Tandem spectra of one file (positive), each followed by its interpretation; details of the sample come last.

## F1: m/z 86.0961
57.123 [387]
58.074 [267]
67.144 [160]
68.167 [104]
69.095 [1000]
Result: Tentative composition C5H12N+. A better scan would help confirm this. Much of the strong signal is not assigned to this ion. RT = 288 s

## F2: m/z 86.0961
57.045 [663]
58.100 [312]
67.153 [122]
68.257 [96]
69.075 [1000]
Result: Tentative composition C5H12N+. A better scan would help confirm this. Much of the strong signal is not assigned to this ion. RT = 290 s

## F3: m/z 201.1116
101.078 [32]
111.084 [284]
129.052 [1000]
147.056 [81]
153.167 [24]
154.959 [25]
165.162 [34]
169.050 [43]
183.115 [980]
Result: Tentative composition C10H17O4+. A better scan would help confirm this. Much of the strong signal is not assigned to this ion. RT = 294 s

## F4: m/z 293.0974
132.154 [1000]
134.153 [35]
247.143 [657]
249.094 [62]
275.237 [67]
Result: Tentative composition C10H17N2O8+. Another ion of the same compound would help confirm this. Much of the strong signal is not assigned to this ion. RT = 309 s

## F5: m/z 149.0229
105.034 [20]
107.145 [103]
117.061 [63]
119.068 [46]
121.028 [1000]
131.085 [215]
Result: Tentative composition C8H5O3+. RT = 317 s

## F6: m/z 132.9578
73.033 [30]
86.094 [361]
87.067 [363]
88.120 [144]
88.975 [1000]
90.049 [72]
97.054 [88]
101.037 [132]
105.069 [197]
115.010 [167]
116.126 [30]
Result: Likely inorganic or metal-containing ion. A better scan would help confirm this. RT = 318 s

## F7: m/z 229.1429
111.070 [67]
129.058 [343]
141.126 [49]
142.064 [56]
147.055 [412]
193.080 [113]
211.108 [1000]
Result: Ion formula C12H21O4+; adduct and structure open. A better scan would help confirm this. Much of the strong signal is not assigned to this ion. RT = 327 s

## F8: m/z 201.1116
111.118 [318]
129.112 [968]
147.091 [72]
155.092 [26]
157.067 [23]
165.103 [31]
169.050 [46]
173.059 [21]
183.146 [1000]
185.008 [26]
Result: Tentative composition C10H17O4+. A better scan would help confirm this. RT = 328 s

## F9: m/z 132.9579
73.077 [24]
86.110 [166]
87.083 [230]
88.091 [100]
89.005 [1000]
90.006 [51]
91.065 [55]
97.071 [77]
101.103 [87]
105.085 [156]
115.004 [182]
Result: Likely inorganic or metal-containing ion. A better scan would help confirm this. RT = 349 s

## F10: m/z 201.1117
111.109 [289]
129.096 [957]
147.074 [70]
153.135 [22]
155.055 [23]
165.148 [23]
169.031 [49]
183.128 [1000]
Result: Tentative composition C10H17O4+. A better scan would help confirm this. Much of the strong signal is not assigned to this ion. RT = 366 s

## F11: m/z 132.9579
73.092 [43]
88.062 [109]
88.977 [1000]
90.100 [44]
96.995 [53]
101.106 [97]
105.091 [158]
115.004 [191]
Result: Likely inorganic or metal-containing ion. A better scan would help confirm this. RT = 380 s

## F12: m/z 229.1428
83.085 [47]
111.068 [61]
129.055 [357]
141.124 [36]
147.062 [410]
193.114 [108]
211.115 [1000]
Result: Ion formula C12H21O4+; adduct and structure open. A better scan would help confirm this. Much of the strong signal is not assigned to this ion. RT = 396 s

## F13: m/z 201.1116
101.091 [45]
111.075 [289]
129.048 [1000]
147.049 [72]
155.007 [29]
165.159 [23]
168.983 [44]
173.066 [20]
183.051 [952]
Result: Tentative composition C10H17O4+. A better scan would help confirm this. Much of the strong signal is not assigned to this ion. RT = 397 s

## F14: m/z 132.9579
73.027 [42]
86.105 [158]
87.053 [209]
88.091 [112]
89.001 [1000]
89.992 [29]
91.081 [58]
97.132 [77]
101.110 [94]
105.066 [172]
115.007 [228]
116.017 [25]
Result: Likely inorganic or metal-containing ion. A better scan would help confirm this. RT = 405 s

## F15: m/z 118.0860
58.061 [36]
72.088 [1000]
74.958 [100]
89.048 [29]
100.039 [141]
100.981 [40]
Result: Tentative composition C5H12NO2+. A better scan would help confirm this. Much of the strong signal is not assigned to this ion. RT = 419 s

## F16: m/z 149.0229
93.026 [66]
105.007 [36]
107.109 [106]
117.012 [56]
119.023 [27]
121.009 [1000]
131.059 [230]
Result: Tentative composition C8H5O3+. A better scan would help confirm this. Much of the strong signal is not assigned to this ion. RT = 426 s

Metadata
Sample origin: Homo sapiens
Mass spectrometer: LTQ Orbitrap Velos (Thermo Scientific)
This injection: material: maternal plasma
Title: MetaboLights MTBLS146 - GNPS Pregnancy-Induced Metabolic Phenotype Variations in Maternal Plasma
